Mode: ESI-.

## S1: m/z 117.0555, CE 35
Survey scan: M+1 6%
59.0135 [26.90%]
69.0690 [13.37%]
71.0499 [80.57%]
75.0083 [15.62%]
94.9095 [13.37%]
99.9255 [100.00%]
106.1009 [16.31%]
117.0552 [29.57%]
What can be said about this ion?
Composition C5H9O3-; not identified further. Elutes at 1.4 min.

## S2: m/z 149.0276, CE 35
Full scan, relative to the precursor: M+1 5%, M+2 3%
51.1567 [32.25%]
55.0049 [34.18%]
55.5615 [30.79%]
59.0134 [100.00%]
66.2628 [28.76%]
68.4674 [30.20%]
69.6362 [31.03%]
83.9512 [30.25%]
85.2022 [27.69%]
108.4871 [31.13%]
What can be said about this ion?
Ion C5H9O3S-, likely [M-H]- of C5H10O3S; structure open. Much of the strong signal is not assigned to this ion. Elutes at 1.5 min.

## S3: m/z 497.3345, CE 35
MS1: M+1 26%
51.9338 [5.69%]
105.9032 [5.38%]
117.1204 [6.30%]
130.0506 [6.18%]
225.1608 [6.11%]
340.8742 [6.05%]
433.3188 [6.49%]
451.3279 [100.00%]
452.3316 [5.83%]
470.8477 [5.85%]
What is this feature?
Best ion formula, uncertain: C25H45N4O6-. (p = 0.74). Elutes at 1.4 min.
Peak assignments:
m/z 451.3279 C24H43N4O4- (CH2O2 lost)
m/z 225.1608 C12H21N2O2-
m/z 130.0506 C5H8NO3-

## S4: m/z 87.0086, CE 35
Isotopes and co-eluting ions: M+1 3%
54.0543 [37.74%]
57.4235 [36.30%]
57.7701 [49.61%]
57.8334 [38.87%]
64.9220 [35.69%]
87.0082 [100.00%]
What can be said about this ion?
Best ion formula, uncertain: C3H3O3-. May be an in-source fragment. Much of the strong signal is not assigned to this ion. Elutes at 1.5 min.

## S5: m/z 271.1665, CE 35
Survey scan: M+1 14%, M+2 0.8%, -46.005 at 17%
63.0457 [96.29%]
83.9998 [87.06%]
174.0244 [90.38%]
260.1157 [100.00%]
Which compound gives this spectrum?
Best ion formula, uncertain: C13H23N2O4-. Another ion of the same compound would help confirm this. Much of the strong signal is not assigned to this ion. Elutes at 1.5 min.

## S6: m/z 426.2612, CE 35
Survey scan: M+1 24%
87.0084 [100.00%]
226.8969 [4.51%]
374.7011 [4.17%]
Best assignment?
Formula candidates: C21H36N3O6- 0.24. Elutes at 1.5 min.

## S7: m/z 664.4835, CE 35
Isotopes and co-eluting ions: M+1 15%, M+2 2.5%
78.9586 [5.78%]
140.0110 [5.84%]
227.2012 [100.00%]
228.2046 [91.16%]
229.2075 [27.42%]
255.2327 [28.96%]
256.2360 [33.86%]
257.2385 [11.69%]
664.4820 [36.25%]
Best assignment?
Composition C35H69NO8P-; not identified further. The selected precursor is its M+2 isotope peak. Elutes at 1.4 min.

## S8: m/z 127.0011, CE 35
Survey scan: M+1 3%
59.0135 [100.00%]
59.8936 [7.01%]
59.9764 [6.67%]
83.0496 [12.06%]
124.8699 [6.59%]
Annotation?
Unknown. Elutes at 1.5 min.

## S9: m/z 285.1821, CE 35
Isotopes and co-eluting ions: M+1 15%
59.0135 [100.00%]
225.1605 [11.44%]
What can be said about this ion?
Best ion formula, uncertain: C14H25N2O4-. (p = 0.77). Elutes at 1.4 min.
Peak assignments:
m/z 225.1605 C12H21N2O2- (C2H4O2 lost)
m/z 59.0135 C2H3O2-

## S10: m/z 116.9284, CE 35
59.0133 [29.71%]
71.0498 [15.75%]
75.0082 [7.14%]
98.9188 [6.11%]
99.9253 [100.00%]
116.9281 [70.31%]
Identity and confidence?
No annotation. Elutes at 1.5 min.

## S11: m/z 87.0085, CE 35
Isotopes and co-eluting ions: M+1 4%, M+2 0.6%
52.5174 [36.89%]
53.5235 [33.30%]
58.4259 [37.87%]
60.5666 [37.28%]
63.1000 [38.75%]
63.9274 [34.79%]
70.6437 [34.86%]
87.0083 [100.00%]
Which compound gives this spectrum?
Best ion formula, uncertain: C3H3O3-. May be an in-source fragment. Much of the strong signal is not assigned to this ion. Elutes at 1.4 min.

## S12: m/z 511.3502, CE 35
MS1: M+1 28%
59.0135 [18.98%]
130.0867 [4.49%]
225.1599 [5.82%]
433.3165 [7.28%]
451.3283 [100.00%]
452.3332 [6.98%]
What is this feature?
Tentatively O=C1CCCCC(=O)NCCCCCCNC(=O)CCCCC(=O)NCCCCCCN1 (C24H44N4O4, [M+CH3COO]-). Class: Lactams. (p = 0.65). Elutes at 1.4 min.
Structure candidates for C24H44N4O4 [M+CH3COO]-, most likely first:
O=C1CCCCC(=O)NCCCCCCNC(=O)CCCCC(=O)NCCCCCCN1 0.65
none of these 0.35
Peak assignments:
m/z 451.3283 C24H43N4O4- (C2H4O2 lost)
m/z 433.3165 C24H41N4O3- (C2H6O3 lost)
m/z 225.1599 C12H21N2O2-
m/z 130.0867 C6H12NO2-
m/z 59.0135 C2H3O2-

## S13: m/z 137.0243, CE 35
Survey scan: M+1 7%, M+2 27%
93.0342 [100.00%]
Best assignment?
Ion C7H5O3-, likely [M-H]- of C7H6O3; structure open. Class: Benzene and substituted derivatives. This scan alone may not settle the call. (p = 0.91). Elutes at 1.5 min.
Structure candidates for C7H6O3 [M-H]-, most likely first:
Salicylic acid, O=C(O)c1ccccc1O 0.30
4-Hydroxybenzoic acid, O=C(O)c1ccc(O)cc1 0.07
3,4-Dihydroxybenzaldehyde, O=Cc1ccc(O)c(O)c1 0.04
none of these 0.59
Peak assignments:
m/z 93.0342 C6H5O- (CO2 lost)

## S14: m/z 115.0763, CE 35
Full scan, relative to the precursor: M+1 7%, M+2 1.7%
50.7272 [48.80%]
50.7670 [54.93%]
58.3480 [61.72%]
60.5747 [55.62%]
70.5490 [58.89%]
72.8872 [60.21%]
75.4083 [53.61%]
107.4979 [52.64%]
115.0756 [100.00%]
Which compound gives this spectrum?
Best ion formula, uncertain: C6H11O2-. This scan alone may not settle the call. Much of the strong signal is not assigned to this ion. Elutes at 1.5 min.

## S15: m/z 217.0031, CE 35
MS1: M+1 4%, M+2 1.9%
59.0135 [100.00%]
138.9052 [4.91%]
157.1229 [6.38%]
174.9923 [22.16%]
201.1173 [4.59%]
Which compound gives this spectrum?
Formula candidates: C4H11O6P2- 0.27. Neutral losses: C2H2O to 174.9923. Elutes at 1.5 min.

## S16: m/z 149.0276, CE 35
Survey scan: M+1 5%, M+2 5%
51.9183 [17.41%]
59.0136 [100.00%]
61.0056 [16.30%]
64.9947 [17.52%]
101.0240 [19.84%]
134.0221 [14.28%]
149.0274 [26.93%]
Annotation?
Ion C5H9O3S-, likely [M-H]- of C5H10O3S; structure open. This scan alone may not settle the call. (p = 0.84). Elutes at 1.5 min.
Peak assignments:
m/z 149.0274 C5H9O3S- precursor
m/z 101.0240 C4H5O3- (CH4S lost)
m/z 59.0136 C2H3O2- (C3H6OS lost)

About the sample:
Species: Vibrio cholerae
MS platform: Thermo Fusion Orbitrap
Method: hilic neg
Material: bacterial cells
Strain: N16961 background
Sample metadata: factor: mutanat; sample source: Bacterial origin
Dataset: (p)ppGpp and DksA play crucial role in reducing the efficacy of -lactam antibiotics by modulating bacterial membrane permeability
